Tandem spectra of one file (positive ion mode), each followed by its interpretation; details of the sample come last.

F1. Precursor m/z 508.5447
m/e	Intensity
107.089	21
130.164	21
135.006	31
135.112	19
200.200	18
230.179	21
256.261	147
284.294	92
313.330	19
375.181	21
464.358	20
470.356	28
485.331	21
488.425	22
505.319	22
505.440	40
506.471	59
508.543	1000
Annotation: Ion formula probably C34H70NO+. This scan alone may not settle the call. Observed at 13.9 min.

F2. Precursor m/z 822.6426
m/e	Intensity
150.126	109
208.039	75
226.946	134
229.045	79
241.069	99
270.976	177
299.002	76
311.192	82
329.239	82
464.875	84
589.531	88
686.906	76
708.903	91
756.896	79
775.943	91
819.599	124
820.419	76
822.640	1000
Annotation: Ion formula probably C46H89NNaO9+. This ion alone may not settle the call. Observed at 14.0 min.

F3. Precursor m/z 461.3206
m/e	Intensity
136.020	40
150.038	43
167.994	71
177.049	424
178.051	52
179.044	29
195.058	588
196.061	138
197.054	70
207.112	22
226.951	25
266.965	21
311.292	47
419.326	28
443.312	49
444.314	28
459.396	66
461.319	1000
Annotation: C27H45N2O2S+; most likely C27H44N2O2S as [M+H]+. No structure assigned. Class: Benzothiazoles. Observed at 13.9 min.
Peak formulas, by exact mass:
- 461.319: C27H45N2O2S+ precursor
- 443.312: C27H43N2OS+ (H2O lost)
- 311.292: C20H39O2+ (C7H6N2S lost)
- 195.058: C9H11N2OS+
- 177.049: C9H9N2S+
- 150.038: C8H8NS+
- 136.020: C7H6NS+
Ranked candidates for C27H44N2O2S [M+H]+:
- 14% CCCCCCCCCCCCCCCCCC(=O)OCCNc1nc2ccccc2s1 (in silico)
- 86% not listed

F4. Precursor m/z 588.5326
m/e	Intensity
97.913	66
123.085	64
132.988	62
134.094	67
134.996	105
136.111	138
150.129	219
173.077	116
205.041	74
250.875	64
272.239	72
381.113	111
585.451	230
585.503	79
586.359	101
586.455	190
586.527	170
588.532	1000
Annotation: Ion formula probably C36H71NNaO3+. This ion alone may not settle the call. Observed at 13.8 min.

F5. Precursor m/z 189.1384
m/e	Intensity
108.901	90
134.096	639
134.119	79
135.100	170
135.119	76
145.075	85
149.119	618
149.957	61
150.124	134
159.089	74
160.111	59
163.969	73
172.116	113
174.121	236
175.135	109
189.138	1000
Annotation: The ion is C12H17N2+. This scan alone may not settle the call. Observed at 14.5 min.
Peak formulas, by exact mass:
- 189.138: C12H17N2+ precursor
- 160.111: C11H14N+ (CH3N lost)
- 145.075: C9H9N2+ (C3H8 lost)
- 134.096: C9H12N+ (C3H5N lost)

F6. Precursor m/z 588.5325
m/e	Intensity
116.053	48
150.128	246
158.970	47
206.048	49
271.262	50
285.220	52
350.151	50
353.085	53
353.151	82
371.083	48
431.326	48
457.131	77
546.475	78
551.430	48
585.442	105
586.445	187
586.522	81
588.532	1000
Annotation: The ion is C36H71NNaO3+. This ion alone may not settle the call. Observed at 13.9 min.

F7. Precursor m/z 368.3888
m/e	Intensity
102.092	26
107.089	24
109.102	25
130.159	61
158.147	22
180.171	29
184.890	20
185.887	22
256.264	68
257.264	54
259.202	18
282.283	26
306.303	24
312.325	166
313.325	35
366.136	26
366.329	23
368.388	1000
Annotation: Ion formula probably C24H50NO+. Observed at 14.2 min.

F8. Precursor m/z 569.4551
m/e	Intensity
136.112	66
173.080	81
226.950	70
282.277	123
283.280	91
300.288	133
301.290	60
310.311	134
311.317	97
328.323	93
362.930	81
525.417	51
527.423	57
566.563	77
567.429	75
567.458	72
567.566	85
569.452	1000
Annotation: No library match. Tentative formulas, best first: C32H61N2O6+ 0.08. By mass alone: 136.112 C9H14N+. Observed at 14.3 min.

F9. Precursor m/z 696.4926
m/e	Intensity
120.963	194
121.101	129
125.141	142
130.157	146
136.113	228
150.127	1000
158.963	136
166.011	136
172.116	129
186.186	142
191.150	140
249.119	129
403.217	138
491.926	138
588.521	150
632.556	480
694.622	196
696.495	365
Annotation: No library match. No confident formula. By mass alone: 136.113 C9H14N+, 130.157 C8H20N+. Observed at 14.3 min.

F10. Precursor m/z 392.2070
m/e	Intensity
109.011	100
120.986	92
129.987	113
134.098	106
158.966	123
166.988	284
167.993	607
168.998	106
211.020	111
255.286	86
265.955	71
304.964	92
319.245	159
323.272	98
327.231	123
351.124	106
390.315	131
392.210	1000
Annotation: Ion formula probably C22H34NOS2+. This scan alone may not settle the call. Observed at 13.9 min.

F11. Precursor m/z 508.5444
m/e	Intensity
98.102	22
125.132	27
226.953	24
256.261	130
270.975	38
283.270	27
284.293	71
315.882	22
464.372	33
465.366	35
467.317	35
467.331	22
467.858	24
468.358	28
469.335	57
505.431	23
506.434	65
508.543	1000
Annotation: Ion formula probably C34H70NO+. This scan alone may not settle the call. Observed at 13.9 min.

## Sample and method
Organism or sample type: Veillonella oral taxon 158
MS platform: maXis
Sample metadata: material: biofilm extract
Dataset: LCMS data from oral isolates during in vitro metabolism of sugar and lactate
Tags: oral bacteria
